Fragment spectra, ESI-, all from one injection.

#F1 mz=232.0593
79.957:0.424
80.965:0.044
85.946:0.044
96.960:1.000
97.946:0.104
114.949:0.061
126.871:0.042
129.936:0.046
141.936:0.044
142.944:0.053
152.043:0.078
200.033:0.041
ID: Reads as inorganic or metal-containing ion. Estimated probability 0.80. The spectrum may be mixed. RT = 542 s CE 35.

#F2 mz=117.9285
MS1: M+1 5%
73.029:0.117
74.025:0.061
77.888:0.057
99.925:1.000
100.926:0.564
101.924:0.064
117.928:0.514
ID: Reads as inorganic or metal-containing ion. Estimated probability 0.80. RT = 542 s CE 35.

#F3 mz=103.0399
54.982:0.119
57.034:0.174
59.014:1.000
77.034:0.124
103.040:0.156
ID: Best ion formula, uncertain: C4H7O3-. Estimated probability 0.78. The spectrum may be mixed. RT = 542 s CE 35.
Fragment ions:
103.040: C4H7O3- (precursor)
59.014: C2H3O2-
57.034: C3H5O-

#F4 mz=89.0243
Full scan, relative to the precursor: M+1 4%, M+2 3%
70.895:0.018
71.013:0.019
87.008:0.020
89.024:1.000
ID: Ion formula C3H5O3-; adduct and structure open. This scan alone may not settle the call. RT = 543 s CE 35.

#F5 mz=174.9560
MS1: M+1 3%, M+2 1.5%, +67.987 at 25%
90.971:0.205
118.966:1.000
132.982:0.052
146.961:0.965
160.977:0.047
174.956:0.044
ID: Likely calcium adduct ion: CaC3H3O6-. Estimated probability 0.89. RT = 543 s CE 35.

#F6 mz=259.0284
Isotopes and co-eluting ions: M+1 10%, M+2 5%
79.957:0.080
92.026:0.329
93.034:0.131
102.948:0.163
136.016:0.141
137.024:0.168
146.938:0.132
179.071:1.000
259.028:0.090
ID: Likely propyl 4-hydroxybenzoate sulfate, CCCOC(=O)c1ccc(OS(=O)(=O)O)cc1 (C10H12O6S, [M-H]-). Estimated probability 0.76. RT = 543 s CE 35.
Chance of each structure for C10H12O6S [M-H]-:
propyl 4-hydroxybenzoate sulfate, CCCOC(=O)c1ccc(OS(=O)(=O)O)cc1 0.76
not listed 0.24
Fragment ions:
259.028: C10H11O6S- (precursor)
179.071: C10H11O3- from *Oc1ccc(C(=O)OCCC)cc1
137.024: C7H5O3-
136.016: C7H4O3-•
93.034: C6H5O-
92.026: C6H4O-•

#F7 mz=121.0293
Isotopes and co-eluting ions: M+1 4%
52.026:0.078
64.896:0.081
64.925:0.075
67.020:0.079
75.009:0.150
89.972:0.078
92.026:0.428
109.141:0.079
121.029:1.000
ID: Ion formula C7H5O2-; adduct and structure open. This scan alone may not settle the call. RT = 543 s CE 35.

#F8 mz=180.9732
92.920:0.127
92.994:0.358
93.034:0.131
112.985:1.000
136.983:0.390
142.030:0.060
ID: Tentatively Trifluoroacetic acid, O=C(O)C(F)(F)F (C2HF3O2, [M-H+HCOONa]-). Another ion of the same compound would help confirm this. Estimated probability 0.69. The spectrum may be mixed. RT = 543 s CE 35.
Fragment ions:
136.983: C2HF3NaO2-
112.985: C2F3O2-

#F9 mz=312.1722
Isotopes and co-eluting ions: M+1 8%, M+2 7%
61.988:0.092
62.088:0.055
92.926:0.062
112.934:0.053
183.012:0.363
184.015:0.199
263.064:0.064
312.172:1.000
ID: Ion formula C17H27O3S-; adduct and structure open. What was isolated is the M+1 isotope of that ion. RT = 544 s CE 35.

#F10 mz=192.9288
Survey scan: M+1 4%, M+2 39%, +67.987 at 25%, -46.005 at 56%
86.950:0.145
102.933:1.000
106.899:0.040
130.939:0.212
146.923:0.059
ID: Reads as inorganic or metal-containing ion. Estimated probability 0.80. RT = 544 s CE 35.

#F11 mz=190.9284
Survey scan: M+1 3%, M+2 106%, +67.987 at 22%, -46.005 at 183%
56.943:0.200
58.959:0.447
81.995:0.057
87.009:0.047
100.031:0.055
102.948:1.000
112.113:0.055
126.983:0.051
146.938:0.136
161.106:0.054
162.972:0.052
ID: Reads as inorganic or metal-containing ion. Estimated probability 0.80. RT = 544 s CE 35.

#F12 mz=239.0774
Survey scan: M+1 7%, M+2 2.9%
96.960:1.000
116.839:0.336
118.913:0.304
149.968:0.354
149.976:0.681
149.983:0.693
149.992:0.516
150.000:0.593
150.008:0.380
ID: Best ion formula, uncertain: C8H15O8-. This scan alone may not settle the call. Some main peaks are unassigned, so the spectrum may be mixed. RT = 544 s CE 35.

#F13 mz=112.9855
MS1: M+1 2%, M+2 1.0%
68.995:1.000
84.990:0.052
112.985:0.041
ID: Likely Trifluoroacetic acid, O=C(O)C(F)(F)F (C2HF3O2, [M-H]-). Likely class: Carboxylic acids and derivatives. Estimated probability 0.82. RT = 544 s CE 35.
Chance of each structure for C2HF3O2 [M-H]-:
Trifluoroacetic acid, O=C(O)C(F)(F)F 0.82
not listed 0.18
Fragment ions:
112.985: C2F3O2- (precursor)
84.990: CF3O-
68.995: CF3-

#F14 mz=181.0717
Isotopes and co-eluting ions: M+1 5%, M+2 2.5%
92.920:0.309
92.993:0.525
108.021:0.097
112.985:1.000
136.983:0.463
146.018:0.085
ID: Best ion formula, uncertain: C6H13O6-. Some main peaks are unassigned, so the spectrum may be mixed. RT = 545 s CE 35.

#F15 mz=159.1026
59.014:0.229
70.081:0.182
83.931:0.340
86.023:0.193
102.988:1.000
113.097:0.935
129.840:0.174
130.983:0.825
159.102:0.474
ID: Best ion formula, uncertain: C8H15O3-. This scan alone may not settle the call. Some main peaks are unassigned, so the spectrum may be mixed. The spectrum may be mixed. RT = 545 s CE 35.

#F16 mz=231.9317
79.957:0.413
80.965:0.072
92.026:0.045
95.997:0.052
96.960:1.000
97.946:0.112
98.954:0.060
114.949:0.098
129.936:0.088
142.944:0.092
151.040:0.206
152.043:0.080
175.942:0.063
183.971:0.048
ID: Reads as inorganic or metal-containing ion. Estimated probability 0.80. The spectrum may be mixed. RT = 545 s CE 35.

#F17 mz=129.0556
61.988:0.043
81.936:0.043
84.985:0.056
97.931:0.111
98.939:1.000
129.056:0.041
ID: Best ion formula, uncertain: C6H9O3-. This scan alone may not settle the call. Some main peaks are unassigned, so the spectrum may be mixed. The spectrum may be mixed. RT = 546 s CE 35.

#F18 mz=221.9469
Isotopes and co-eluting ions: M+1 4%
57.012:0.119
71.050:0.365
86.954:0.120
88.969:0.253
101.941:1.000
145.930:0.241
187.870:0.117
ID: Reads as inorganic or metal-containing ion. Estimated probability 0.80. RT = 546 s CE 35.

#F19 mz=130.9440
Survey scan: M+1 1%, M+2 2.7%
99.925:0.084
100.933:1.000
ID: Reads as inorganic or metal-containing ion. Estimated probability 0.80. RT = 546 s CE 35.

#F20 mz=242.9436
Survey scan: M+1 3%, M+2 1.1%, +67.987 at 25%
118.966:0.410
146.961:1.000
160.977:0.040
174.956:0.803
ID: Reads as inorganic or metal-containing ion. This scan alone may not settle the call. Estimated probability 0.78. RT = 547 s CE 35.

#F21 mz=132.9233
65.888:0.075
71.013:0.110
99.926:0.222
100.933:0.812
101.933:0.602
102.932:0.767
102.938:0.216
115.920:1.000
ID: Reads as inorganic or metal-containing ion. Estimated probability 0.80. RT = 547 s CE 35.

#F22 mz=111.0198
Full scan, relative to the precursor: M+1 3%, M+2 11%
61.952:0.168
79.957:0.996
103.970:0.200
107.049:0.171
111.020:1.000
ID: Reads as inorganic or metal-containing ion. Estimated probability 0.65. RT = 547 s CE 35.

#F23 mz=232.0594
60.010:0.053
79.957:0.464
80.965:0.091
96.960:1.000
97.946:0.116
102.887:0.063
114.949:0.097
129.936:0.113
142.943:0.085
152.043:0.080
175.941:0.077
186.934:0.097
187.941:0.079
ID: Reads as inorganic or metal-containing ion. Estimated probability 0.80. The spectrum may be mixed. RT = 547 s CE 35.

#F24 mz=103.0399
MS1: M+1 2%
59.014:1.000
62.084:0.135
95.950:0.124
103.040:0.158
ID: Best ion formula, uncertain: C4H7O3-. Estimated probability 0.77. RT = 547 s CE 35.
Fragment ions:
103.040: C4H7O3- (precursor)
59.014: C2H3O2-

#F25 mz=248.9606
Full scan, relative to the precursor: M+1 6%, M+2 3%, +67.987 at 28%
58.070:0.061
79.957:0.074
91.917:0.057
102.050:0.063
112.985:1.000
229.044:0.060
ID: Reads as inorganic or metal-containing ion. Estimated probability 0.65. RT = 548 s CE 35.

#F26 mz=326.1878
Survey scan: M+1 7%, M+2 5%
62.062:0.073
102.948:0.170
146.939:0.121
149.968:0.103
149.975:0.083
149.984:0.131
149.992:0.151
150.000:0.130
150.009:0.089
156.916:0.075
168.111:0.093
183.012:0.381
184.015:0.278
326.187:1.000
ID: Ion formula C18H29O3S-; adduct and structure open. What was isolated is the M+1 isotope of that ion. RT = 548 s CE 35.

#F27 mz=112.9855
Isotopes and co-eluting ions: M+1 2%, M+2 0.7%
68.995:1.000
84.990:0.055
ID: Likely Trifluoroacetic acid, O=C(O)C(F)(F)F (C2HF3O2, [M-H]-). Estimated probability 0.81. RT = 548 s CE 35.
Chance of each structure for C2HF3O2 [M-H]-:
Trifluoroacetic acid, O=C(O)C(F)(F)F 0.81
not listed 0.19
Fragment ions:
84.990: CF3O-
68.995: CF3-

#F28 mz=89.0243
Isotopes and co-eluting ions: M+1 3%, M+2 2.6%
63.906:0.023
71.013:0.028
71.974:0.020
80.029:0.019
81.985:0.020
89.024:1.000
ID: Best ion formula, uncertain: C3H5O3-. RT = 548 s CE 35.

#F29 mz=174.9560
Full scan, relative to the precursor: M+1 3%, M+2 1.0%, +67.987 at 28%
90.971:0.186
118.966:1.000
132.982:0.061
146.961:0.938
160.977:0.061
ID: Likely calcium adduct ion: CaC3H3O6-. Estimated probability 0.89. RT = 548 s CE 35.

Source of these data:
Sample origin: Homo sapiens
Acquired on: Thermo Fusion Tribrid Orbitrap
Preparation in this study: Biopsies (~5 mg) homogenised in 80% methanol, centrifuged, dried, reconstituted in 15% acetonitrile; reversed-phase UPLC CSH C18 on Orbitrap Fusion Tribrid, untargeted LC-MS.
Sample: treatment: none (non-IBD control); material: colon biopsy; clinical group: non-IBD control; factor: Control; sample source: Biopsy
Study: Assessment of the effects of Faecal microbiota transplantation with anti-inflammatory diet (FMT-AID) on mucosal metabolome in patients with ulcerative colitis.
